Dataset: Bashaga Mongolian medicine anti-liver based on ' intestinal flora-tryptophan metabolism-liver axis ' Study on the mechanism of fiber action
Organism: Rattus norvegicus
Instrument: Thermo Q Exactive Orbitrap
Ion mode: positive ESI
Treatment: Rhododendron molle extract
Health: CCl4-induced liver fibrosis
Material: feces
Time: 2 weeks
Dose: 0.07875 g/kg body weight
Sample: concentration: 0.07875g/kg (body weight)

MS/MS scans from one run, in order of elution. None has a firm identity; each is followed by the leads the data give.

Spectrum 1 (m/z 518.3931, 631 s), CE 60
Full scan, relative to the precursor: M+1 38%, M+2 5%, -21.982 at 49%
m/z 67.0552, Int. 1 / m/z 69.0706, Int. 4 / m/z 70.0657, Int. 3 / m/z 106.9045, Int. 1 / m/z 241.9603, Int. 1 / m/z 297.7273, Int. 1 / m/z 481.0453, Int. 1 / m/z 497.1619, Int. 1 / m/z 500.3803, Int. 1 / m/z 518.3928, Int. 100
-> Low-mass fragments fit 70.0657 C4H8N+, 69.0706 C5H9+.

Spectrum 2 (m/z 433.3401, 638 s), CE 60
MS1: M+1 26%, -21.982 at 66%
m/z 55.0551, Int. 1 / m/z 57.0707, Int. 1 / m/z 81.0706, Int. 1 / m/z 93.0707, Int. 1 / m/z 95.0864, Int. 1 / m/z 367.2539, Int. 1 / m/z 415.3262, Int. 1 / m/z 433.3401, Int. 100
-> Composition C24H46N2NaO3+; not identified further. Another ion of the same compound would help confirm this. (p = 0.96).
Peak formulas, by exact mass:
- 55.0551 C4H7+
- 57.0707 C4H9+
- 81.0706 C6H9+
- 93.0707 C7H9+
- 95.0864 C7H11+
- 433.3401 C24H46N2NaO3+ (precursor)

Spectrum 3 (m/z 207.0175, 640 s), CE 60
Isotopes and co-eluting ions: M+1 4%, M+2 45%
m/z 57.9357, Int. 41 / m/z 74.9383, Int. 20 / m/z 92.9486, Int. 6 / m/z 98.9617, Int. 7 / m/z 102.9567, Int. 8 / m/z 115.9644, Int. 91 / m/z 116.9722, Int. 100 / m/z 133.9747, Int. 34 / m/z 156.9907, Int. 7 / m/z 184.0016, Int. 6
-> Reads as inorganic or metal-containing ion. (p = 0.80)

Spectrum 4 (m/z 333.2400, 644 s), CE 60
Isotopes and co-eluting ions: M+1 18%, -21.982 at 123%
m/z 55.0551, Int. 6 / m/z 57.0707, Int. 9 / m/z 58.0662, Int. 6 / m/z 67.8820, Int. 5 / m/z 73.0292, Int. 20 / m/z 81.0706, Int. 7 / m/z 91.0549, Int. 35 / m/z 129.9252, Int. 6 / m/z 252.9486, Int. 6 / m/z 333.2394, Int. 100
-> Low-mass fragments fit 91.0549 C7H7+, 81.0706 C6H9+, 73.0292 C3H5O2+.

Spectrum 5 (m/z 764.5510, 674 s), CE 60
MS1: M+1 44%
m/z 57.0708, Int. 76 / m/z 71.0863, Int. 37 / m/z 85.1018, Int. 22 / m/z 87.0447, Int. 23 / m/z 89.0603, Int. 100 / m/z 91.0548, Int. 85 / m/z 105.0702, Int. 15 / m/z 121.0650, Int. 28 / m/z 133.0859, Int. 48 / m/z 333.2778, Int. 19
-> C40H78NO12+; most likely C40H74O12 as [M+NH4]+. No structure assigned. (p = 0.90).
Ranked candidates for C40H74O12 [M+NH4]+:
- CCCCCCCCCCCCc1ccc(OCCOCCOCCOCCOCCOCCOCCOCCOCCOCCOCCO)cc1 (in silico) (0.15)
- not listed (0.85)
Peak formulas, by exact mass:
- 57.0708 C4H9+
- 71.0863 C5H11+
- 85.1018 C6H13+
- 87.0447 C4H7O2+
- 89.0603 C4H9O2+
- 91.0548 C7H7+
- 105.0702 C8H9+
- 121.0650 C8H9O+
- 133.0859 C6H13O3+

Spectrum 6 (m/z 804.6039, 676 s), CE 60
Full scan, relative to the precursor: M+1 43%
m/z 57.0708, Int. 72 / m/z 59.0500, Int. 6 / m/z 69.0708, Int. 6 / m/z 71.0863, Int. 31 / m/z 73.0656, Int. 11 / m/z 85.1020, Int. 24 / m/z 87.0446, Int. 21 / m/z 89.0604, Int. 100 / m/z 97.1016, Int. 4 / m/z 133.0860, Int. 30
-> [M+NH4]+ of C40H82O14; a weak lead is CCCCCCCCCCCCCCOCCOCCOCCOCCOCCOCCOCCOCCOCCOCCOCCOCCOCCO or something close to it. (p = 0.50).
Ranked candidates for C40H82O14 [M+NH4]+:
- CCCCCCCCCCCCCCOCCOCCOCCOCCOCCOCCOCCOCCOCCOCCOCCOCCOCCO (0.50)
- not listed (0.50)
Peak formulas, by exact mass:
- 57.0708 C4H9+
- 59.0500 C3H7O+
- 69.0708 C5H9+
- 71.0863 C5H11+
- 73.0656 C4H9O+
- 85.1020 C6H13+
- 87.0446 C4H7O2+
- 89.0604 C4H9O2+
- 133.0860 C6H13O3+

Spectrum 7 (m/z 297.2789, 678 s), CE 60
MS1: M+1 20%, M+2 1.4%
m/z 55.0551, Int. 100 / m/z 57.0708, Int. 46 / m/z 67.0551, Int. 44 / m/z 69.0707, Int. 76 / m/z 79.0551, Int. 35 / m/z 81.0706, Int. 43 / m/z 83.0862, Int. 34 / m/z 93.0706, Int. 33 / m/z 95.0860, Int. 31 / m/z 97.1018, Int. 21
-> Tentatively the lipid FA 18:1 methyl ester (C19H36O2, [M+H]+). (p = 0.63).
Peak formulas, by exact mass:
- 55.0551 C4H7+
- 57.0708 C4H9+
- 67.0551 C5H7+
- 69.0707 C5H9+
- 79.0551 C6H7+
- 81.0706 C6H9+
- 83.0862 C6H11+
- 93.0706 C7H9+
- 95.0860 C7H11+
- 97.1018 C7H13+

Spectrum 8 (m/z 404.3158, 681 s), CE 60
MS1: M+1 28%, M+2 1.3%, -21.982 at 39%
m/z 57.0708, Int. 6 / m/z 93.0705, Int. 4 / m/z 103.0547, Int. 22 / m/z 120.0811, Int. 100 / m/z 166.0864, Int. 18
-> [M+H]+ of C25H41NO3; probably Phe-C16:0, CCCCCCCCCCCCCCCC(=O)NC(Cc1ccccc1)C(=O)O or a near isomer. Likely class: Carboxylic acids and derivatives. (p = 0.81).
Ranked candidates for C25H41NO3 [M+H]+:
- Phe-C16:0, CCCCCCCCCCCCCCCC(=O)NC(Cc1ccccc1)C(=O)O (0.81)
- not listed (0.19)
Peak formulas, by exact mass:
- 57.0708 C4H9+
- 93.0705 C7H9+
- 103.0547 C8H7+
- 120.0811 C8H10N+
- 166.0864 C9H12NO2+

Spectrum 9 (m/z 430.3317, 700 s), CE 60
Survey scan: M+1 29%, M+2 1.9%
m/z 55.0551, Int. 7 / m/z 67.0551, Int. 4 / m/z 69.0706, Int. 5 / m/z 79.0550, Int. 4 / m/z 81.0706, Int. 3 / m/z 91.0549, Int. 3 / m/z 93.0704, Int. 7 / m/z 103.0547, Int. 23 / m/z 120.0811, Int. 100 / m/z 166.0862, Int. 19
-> Tentatively the lipid FA 18:1 amide of phenylalanine (C27H43NO3, [M+H]+). (p = 0.52).
Peak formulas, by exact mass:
- 55.0551 C4H7+
- 67.0551 C5H7+
- 69.0706 C5H9+
- 79.0550 C6H7+
- 93.0704 C7H9+
- 103.0547 C8H7+
- 120.0811 C8H10N+
- 166.0862 C9H12NO2+

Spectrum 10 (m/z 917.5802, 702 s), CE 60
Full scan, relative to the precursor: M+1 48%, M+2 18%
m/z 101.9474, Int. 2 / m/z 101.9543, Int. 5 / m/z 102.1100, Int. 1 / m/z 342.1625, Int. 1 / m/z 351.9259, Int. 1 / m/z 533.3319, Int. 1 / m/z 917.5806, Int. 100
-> Best ion formula, uncertain: C46H86NaO16+. Another ion of the same compound would help confirm this.

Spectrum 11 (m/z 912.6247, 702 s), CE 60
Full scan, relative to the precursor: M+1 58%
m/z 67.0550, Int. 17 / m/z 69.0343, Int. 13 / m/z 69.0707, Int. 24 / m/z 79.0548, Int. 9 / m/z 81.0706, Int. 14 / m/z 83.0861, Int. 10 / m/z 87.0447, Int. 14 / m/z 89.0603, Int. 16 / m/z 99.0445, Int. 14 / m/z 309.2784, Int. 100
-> C46H90NO16+; most likely C46H86O16 as [M+NH4]+. No structure assigned. (p = 0.78).
Peak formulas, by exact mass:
- 67.0550 C5H7+
- 69.0343 C4H5O+
- 69.0707 C5H9+
- 79.0548 C6H7+
- 81.0706 C6H9+
- 83.0861 C6H11+
- 87.0447 C4H7O2+
- 89.0603 C4H9O2+
- 99.0445 C5H7O2+

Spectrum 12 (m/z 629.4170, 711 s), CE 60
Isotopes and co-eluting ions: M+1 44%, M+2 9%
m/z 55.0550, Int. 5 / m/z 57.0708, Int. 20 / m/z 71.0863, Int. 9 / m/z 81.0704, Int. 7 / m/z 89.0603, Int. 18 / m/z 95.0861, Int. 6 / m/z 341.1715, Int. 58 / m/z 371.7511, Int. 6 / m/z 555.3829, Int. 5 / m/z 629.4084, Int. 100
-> Low-mass fragments fit 95.0861 C7H11+, 89.0603 C4H9O2+, 81.0704 C6H9+, 71.0863 C5H11+.

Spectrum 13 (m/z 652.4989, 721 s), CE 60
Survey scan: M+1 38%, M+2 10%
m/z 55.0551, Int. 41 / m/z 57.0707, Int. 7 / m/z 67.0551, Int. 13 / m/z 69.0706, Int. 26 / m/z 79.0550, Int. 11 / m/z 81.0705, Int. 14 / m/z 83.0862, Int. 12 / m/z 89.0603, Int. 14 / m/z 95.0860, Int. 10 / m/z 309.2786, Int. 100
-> Composition C34H70NO10+; not identified further. (p = 0.98).
Peak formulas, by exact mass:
- 55.0551 C4H7+
- 57.0707 C4H9+
- 67.0551 C5H7+
- 69.0706 C5H9+
- 79.0550 C6H7+
- 81.0705 C6H9+
- 83.0862 C6H11+
- 95.0860 C7H11+

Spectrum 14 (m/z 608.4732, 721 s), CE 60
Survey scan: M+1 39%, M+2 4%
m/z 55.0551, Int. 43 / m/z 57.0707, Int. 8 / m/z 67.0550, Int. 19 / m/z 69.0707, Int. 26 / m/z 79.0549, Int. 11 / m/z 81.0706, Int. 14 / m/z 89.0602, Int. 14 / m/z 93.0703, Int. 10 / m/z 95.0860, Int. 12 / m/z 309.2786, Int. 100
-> C32H66NO9+; most likely C32H62O9 as [M+NH4]+. No structure assigned. (p = 0.98).
Ranked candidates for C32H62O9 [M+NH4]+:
- CCCCCCCCC=CCCCCCCCC(=O)OCCOCCOCCOCCOCCOCCOCCO (in silico) (0.18)
- not listed (0.82)
Peak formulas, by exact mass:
- 55.0551 C4H7+
- 57.0707 C4H9+
- 67.0550 C5H7+
- 69.0707 C5H9+
- 79.0549 C6H7+
- 81.0706 C6H9+
- 93.0703 C7H9+
- 95.0860 C7H11+

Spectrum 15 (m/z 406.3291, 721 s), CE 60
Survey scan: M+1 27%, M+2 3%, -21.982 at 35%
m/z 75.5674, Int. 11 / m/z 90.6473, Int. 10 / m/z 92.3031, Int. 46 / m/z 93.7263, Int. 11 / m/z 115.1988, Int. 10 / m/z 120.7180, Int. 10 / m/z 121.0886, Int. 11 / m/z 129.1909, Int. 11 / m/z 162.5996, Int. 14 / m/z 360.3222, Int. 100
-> Composition C23H45NNaO3+; not identified further. A better scan would help confirm this. Some main peaks are unassigned, so the spectrum may be mixed.

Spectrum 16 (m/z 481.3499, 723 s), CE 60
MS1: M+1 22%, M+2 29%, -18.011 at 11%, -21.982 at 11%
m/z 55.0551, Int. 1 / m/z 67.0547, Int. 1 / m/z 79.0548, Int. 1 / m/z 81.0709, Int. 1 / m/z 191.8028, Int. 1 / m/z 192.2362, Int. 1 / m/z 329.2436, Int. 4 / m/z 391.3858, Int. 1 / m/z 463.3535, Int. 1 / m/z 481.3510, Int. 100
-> Low-mass fragments fit 79.0548 C6H7+, 67.0547 C5H7+.

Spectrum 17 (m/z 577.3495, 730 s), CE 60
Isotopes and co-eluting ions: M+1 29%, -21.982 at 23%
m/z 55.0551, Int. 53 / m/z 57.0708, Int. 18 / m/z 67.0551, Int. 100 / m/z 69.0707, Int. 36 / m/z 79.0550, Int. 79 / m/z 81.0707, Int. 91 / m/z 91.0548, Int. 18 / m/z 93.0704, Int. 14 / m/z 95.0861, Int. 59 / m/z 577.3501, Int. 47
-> Low-mass fragments fit 95.0861 C7H11+, 93.0704 C7H9+, 91.0548 C7H7+, 81.0707 C6H9+, 79.0550 C6H7+.

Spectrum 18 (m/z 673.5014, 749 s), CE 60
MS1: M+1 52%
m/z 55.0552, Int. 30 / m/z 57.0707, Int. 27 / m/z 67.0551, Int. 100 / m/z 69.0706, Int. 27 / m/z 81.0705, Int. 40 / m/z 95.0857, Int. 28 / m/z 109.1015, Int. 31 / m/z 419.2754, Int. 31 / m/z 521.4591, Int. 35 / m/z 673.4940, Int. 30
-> Low-mass fragments fit 109.1015 C8H13+, 95.0857 C7H11+, 81.0705 C6H9+, 69.0706 C5H9+.

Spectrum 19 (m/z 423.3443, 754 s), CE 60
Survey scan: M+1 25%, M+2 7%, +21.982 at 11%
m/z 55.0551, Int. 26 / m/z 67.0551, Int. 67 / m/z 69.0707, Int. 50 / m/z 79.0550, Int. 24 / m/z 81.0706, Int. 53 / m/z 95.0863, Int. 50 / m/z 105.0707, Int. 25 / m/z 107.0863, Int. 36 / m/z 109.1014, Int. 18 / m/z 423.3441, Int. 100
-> Low-mass fragments fit 109.1014 C8H13+, 107.0863 C8H11+, 105.0707 C8H9+, 95.0863 C7H11+, 81.0706 C6H9+, 79.0550 C6H7+.

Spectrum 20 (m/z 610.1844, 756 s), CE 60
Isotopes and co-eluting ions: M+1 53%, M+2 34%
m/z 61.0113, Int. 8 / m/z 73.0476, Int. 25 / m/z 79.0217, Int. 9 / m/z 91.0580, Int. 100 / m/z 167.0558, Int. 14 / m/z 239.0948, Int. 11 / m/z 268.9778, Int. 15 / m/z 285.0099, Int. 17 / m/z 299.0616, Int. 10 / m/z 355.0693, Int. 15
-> Reads as siloxane background ion. A better scan would help confirm this. (p = 0.93)

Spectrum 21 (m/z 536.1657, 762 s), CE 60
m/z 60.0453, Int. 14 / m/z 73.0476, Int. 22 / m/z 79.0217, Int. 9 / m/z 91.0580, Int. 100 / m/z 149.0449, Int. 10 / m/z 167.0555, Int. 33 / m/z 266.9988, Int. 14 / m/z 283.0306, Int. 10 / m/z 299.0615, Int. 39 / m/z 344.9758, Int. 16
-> Reads as siloxane background ion. A better scan would help confirm this. (p = 0.93) The spectrum may be mixed.

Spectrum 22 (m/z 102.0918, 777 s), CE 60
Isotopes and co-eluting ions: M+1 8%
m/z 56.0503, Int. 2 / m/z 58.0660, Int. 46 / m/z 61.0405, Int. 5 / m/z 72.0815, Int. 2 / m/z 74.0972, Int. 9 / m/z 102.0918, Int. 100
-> Losses from the precursor: CO to 74.0972. Low-mass fragments fit 74.0972 C4H12N+.
